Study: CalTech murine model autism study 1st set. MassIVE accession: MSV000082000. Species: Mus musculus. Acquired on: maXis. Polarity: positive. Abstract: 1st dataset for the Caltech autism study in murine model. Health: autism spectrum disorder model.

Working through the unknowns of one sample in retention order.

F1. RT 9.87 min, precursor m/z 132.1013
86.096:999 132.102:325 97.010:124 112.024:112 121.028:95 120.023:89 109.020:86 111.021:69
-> Precursor loses CH2O2 to 86.096. [M+H]+ of C6H13NO2; a weak lead is Leucine, CC(C)CC(N)C(=O)O or something close to it. Likely class: Carboxylic acids and derivatives. A better scan would help confirm this. Estimated probability 0.57.
Possible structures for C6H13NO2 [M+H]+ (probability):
  Leucine, CC(C)CC(N)C(=O)O 0.57
  Isoleucine, CCC(C)C(N)C(=O)O 0.08
  something else 0.35

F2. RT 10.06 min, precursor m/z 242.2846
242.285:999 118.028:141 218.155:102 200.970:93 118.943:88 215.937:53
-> Best ion formula, uncertain: C16H36N+.

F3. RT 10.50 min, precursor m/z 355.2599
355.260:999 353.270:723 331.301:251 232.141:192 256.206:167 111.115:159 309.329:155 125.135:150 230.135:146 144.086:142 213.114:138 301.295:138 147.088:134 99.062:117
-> The ion is C22H36NaO2+. Another ion of the same compound would help confirm this. Much of the strong signal is not assigned to this ion.

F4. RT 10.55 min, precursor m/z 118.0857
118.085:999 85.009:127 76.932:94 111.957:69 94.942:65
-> Best ion formula, uncertain: C5H12NO2+.

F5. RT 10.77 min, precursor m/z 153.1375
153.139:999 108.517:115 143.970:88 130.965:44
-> Best ion formula, uncertain: C9H17N2+. A better scan would help confirm this.

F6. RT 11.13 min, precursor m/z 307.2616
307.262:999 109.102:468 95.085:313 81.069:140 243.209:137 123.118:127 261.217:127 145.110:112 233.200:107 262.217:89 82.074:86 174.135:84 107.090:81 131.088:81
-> Assigned ions: 109.102 C8H13+, 95.085 C7H11+. Best ion formula, uncertain: C20H35O2+.

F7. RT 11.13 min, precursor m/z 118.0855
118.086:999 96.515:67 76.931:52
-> Best ion formula, uncertain: C5H12NO2+. A better scan would help confirm this.

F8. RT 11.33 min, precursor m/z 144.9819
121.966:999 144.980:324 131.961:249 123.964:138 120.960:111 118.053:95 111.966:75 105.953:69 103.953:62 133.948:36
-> Likely inorganic or metal-containing ion. Estimated probability 0.80.

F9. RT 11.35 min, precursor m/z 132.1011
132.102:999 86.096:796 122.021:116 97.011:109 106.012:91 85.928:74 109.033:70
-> Precursor loses CH2O2 to 86.096. [M+H]+ of C6H13NO2; a weak lead is Leucine, CC(C)CC(N)C(=O)O or something close to it. Likely class: Carboxylic acids and derivatives. Estimated probability 0.50.
Possible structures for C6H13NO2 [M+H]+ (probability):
  Leucine, CC(C)CC(N)C(=O)O 0.50
  Isoleucine, CCC(C)C(N)C(=O)O 0.07
  something else 0.43

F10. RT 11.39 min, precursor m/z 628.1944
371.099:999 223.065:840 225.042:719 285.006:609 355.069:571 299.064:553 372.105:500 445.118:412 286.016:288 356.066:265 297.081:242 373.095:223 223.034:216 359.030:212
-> Likely siloxane background ion. A better scan would help confirm this. Estimated probability 0.93.

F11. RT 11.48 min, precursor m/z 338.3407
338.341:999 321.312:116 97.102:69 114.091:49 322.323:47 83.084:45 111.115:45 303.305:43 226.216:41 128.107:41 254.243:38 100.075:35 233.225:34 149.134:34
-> The ion is C22H44NO+. A better scan would help confirm this.

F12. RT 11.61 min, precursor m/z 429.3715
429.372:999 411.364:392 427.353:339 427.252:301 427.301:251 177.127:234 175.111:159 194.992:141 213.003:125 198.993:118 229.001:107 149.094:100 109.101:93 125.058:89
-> Peaks explained: 177.127 C12H17O+, 175.111 C12H15O+, 109.101 C8H13+. Best ion formula, uncertain: C29H49O2+.

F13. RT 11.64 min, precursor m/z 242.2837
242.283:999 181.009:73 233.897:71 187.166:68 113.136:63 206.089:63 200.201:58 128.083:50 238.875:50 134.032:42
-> The ion is C16H36N+.

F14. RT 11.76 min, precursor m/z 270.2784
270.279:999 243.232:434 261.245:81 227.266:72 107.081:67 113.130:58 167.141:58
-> Best ion formula, uncertain: C17H36NO+. A better scan would help confirm this.

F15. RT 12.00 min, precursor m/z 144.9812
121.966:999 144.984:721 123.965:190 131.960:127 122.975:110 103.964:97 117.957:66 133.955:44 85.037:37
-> Likely inorganic or metal-containing ion. Estimated probability 0.80.
